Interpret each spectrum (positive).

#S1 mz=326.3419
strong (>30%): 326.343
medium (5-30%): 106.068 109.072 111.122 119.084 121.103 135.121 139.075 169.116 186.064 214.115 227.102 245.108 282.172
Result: Best ion formula, uncertain: C21H44NO+. Observed at 11.4 min.

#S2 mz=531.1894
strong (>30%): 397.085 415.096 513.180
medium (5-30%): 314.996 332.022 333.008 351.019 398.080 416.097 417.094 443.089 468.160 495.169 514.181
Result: Formula candidates: C25H31N4O7S+ (score 0.15, explains 90%). Mass differences fit H2O to 513.180, 2 H2O to 495.169. Observed at 18.4 min.

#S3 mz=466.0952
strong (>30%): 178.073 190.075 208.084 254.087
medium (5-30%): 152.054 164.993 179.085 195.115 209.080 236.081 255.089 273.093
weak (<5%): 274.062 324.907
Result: C14H21N5O11P+; most likely C14H20N5O11P as [M+H]+. No structure assigned. Likely class: Purine nucleotides. Estimated probability 0.84. Observed at 16.8 min.
Candidates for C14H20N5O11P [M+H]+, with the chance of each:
20% O=C(O)C(CCO)Nc1nc2c(ncn2C2OC(COP(=O)(O)O)C(O)C2O)c(=O)[nH]1
7% CC(Nc1nc2c(ncn2C2OC(COP(=O)(O)O)C(O)C2O)c(=O)[nH]1)C(O)C(=O)O (in silico)
73% something else

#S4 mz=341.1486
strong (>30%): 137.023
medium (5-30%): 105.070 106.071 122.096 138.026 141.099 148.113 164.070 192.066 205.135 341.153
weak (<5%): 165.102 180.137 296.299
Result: C19H21N2O4+; most likely C19H20N2O4 as [M+H]+. No structure assigned. Likely class: Carboxylic acids and derivatives. Estimated probability 0.90. Observed at 10.5 min.
Peak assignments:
105.070 = C8H9+
122.096 = C8H12N+
137.023 = C7H5O3+
148.113 = C10H14N+
164.070 = C9H10NO2+
165.102 = C9H13N2O+
192.066 = C10H10NO3+
205.135 = C12H17N2O+
341.153 = precursor

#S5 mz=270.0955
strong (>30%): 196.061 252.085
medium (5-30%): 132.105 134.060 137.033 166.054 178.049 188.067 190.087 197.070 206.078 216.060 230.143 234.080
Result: Formula candidates: C12H16NO6+ (score 0.72, explains 62%); C10H17NNaO6+ (score 0.11, explains 62%). If right, neutral C12H15NO6, [M+H]+. If C12H16NO6+: main product ions: 252.085 C12H14NO5+, 196.061 C9H10NO4+, 190.087 C11H12NO2+, 178.049 C9H8NO3+, 134.060 C8H8NO+. Mass differences fit H2O to 252.085, CH2O2 + H2O to 206.078. Observed at 10.1 min.

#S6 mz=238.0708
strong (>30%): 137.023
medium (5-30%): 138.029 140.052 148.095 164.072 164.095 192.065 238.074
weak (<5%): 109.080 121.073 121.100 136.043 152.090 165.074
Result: Mass differences fit CH2O2 to 192.065, C2H2O3 to 164.072. Small ions: 148.095 C6H14NO3+. Observed at 12.3 min.

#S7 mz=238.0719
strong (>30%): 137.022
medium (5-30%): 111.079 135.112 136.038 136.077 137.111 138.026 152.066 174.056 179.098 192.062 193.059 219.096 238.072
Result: Best ion formula, uncertain: C11H12NO5+. Estimated probability 0.68. Observed at 19.9 min.
Peak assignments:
136.038 = C7H6NO2+
136.077 = C8H10NO+
137.022 = C7H5O3+
174.056 = C10H8NO2+ loss of CH2O2 + H2O
238.072 = precursor

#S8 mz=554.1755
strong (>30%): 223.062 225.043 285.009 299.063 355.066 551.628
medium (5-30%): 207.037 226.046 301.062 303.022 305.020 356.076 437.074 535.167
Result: Likely Aseripide, CC(C(=O)O)c1cccc(NC(=O)NCC(=O)N2C(C(=O)OC(C)(C)C)CSC2c2ccccc2F)c1 or a close isomer (C26H30FN3O6S, [M+Na]+). Estimated probability 0.74. Observed at 20.0 min.
Candidates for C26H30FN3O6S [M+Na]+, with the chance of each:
43% Aseripide, CC(C(=O)O)c1cccc(NC(=O)NCC(=O)N2C(C(=O)OC(C)(C)C)CSC2c2ccccc2F)c1
57% something else

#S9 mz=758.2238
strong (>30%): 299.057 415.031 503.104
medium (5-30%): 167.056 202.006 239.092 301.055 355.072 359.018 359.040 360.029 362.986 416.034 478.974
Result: Reads as siloxane background ion. This scan alone may not settle the call. Estimated probability 0.90. Observed at 13.9 min.

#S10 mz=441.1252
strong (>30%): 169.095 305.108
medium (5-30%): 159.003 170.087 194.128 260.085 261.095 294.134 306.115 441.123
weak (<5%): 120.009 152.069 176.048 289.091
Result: Best ion formula, uncertain: C20H22N2NaO8+. Observed at 10.1 min.

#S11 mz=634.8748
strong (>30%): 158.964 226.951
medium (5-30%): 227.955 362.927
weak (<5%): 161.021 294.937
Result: Reads as inorganic or metal-containing ion. Estimated probability 0.80. Observed at 14.1 min.

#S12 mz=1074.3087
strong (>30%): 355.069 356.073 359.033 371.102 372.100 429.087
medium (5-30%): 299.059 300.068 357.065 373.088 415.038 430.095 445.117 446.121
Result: Reads as siloxane background ion. Estimated probability 0.95. Observed at 13.1 min.

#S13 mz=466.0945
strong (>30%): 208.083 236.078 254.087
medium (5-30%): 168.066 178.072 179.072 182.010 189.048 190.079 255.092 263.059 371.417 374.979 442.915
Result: No annotation. Observed at 20.9 min.

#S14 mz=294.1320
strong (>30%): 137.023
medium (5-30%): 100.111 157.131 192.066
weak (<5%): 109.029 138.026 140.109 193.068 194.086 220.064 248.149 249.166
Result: C13H21NNaO5+; most likely C13H21NO5 as [M+Na]+. No structure assigned. This ion alone may not settle the call. Estimated probability 0.79. Observed at 10.3 min.
Peak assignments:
100.111 = C6H14N+
137.023 = C7H5O3+
192.066 = C10H10NO3+

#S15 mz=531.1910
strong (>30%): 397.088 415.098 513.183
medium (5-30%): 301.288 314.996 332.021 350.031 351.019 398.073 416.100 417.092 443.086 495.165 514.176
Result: Formula candidates: C25H31N4O7S+ (score 0.19, explains 89%). Mass differences fit H2O to 513.183, 2 H2O to 495.165. Observed at 10.7 min.

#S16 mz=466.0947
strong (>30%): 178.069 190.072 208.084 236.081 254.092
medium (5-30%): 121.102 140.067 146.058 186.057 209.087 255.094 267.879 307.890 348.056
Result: C14H21N5O11P+; most likely C14H20N5O11P as [M+H]+. No structure assigned. Likely class: Purine nucleotides. Estimated probability 0.84. Observed at 18.3 min.
Peak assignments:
121.102 = C9H13+
186.057 = C11H8NO2+
Candidates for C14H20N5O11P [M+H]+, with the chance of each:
13% O=C(O)C(CCO)Nc1nc2c(ncn2C2OC(COP(=O)(O)O)C(O)C2O)c(=O)[nH]1
7% CC(Nc1nc2c(ncn2C2OC(COP(=O)(O)O)C(O)C2O)c(=O)[nH]1)C(O)C(=O)O (in silico)
80% something else

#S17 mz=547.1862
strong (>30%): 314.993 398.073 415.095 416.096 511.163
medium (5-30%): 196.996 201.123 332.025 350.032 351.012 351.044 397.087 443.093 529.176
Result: Formula candidates: C25H31N4O8S+ (score 0.17, explains 96%). Mass differences fit H2O to 529.176, 2 H2O to 511.163. Observed at 18.4 min.

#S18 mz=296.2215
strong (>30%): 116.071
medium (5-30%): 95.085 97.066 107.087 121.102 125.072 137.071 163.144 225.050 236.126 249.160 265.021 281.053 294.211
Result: C17H30NO3+; most likely C17H29NO3 as [M+H]+. No structure assigned. Likely class: Carboxylic acids and derivatives. Estimated probability 0.81. Observed at 11.7 min.
Peak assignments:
95.085 = C7H11+
97.066 = C6H9O+
107.087 = C8H11+
116.071 = C5H10NO2+
121.102 = C9H13+

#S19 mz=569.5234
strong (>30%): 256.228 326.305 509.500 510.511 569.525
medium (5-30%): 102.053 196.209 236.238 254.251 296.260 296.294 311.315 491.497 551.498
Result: Formula candidates: C34H69N2O4+ (score 0.27, explains 75%). Mass differences fit C2H4O2 to 509.500. Observed at 11.2 min.

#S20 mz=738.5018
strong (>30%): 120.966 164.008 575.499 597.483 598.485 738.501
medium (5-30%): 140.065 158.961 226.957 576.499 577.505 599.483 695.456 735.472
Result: Best ion formula, uncertain: C39H74NNaO8P+. Likely class: Glycerophospholipids. Estimated probability 0.57. Observed at 20.5 min.
Peak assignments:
164.008 = C2H8NNaO4P+
597.483 = C37H66NaO4+
695.456 = C37H69NaO8P+ loss of C2H5N
738.501 = precursor

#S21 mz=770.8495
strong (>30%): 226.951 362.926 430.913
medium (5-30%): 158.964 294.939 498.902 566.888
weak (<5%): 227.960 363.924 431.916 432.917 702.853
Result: Probably not a sample metabolite as such: salt cluster ion, C11H7O18F6Na10+. Estimated probability 0.90. Observed at 14.2 min.

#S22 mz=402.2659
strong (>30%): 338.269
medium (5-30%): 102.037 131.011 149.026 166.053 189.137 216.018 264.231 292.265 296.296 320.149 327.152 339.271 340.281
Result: C21H40NO4S+; most likely C21H39NO4S as [M+H]+. No structure assigned. Likely class: Carboxylic acids and derivatives. Estimated probability 0.81. Observed at 19.5 min.
Peak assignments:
102.037 = C4H8NS+
149.026 = C5H9O3S+
166.053 = C5H12NO3S+
264.231 = C17H30NO+
292.265 = C19H34NO+
296.296 = C19H38NO+
338.269 = C20H36NO3+ loss of CH4OS

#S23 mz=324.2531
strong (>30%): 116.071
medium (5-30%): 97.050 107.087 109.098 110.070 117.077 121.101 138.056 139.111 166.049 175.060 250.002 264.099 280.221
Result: Best ion formula, uncertain: C19H34NO3+. Estimated probability 0.87. Observed at 12.3 min.
Peak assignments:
107.087 = C8H11+
116.071 = C5H10NO2+
121.101 = C9H13+
138.056 = C7H8NO2+
139.111 = C9H15O+

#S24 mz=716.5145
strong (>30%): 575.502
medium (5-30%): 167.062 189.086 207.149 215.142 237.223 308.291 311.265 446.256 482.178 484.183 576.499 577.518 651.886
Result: Tentatively the lipid PE 34:2 (C39H74NO8P, [M+H]+). This scan alone may not settle the call. Estimated probability 0.64. Observed at 18.6 min.
Peak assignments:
215.142 = C15H19O+
237.223 = C16H29O+
575.502 = C37H67O4+
576.499 = C36H66NO4+

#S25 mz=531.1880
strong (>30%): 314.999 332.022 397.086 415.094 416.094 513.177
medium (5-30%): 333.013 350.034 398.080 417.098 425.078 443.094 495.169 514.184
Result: Mass differences fit H2O to 513.177, 2 H2O to 495.169. Observed at 10.2 min.

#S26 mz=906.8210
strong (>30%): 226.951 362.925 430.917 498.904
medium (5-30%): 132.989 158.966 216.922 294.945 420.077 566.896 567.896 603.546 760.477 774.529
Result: Probably not a sample metabolite as such: salt cluster ion, C13H13O26Na14+. This scan alone may not settle the call. Estimated probability 0.87. Observed at 14.3 min.

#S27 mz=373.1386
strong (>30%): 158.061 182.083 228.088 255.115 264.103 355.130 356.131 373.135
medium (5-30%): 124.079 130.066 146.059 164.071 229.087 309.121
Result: Formula candidates: C19H21N2O6+ (score 0.83, explains 90%). If right, neutral C19H20N2O6, [M+H]+. If C19H21N2O6+: assigned ions: 355.130 C19H19N2O5+, 264.103 C17H14NO2+, 255.115 C15H15N2O2+, 229.087 C14H13O3+, 228.088 C10H14NO5+, 182.083 C9H12NO3+, 164.071 C9H10NO2+, 158.061 C10H8NO+, 146.059 C9H8NO+, 130.066 C9H8N+. Mass differences fit H2O to 355.130, CH2O2 + H2O to 309.121. Observed at 11.0 min.

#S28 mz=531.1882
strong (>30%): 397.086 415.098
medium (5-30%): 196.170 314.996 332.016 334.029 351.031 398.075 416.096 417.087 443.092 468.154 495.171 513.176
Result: Mass differences fit H2O to 513.176, 2 H2O to 495.171. Observed at 11.3 min.

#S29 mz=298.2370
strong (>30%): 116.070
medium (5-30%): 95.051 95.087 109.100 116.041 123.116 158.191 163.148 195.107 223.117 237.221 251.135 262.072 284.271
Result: C17H32NO3+; most likely C17H31NO3 as [M+H]+. No structure assigned. Estimated probability 0.76. Observed at 12.1 min.
Peak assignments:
95.051 = C6H7O+
95.087 = C7H11+
109.100 = C8H13+
116.070 = C5H10NO2+
123.116 = C9H15+
158.191 = C10H24N+
163.148 = C12H19+
237.221 = C16H29O+ loss of CH3NO2

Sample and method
Organism listed for the study: Colostethus panamansis
Instrument: maXis
Medium: R2A broth
Extract: ethyl acetate
Setting: dorsal skin
Dataset: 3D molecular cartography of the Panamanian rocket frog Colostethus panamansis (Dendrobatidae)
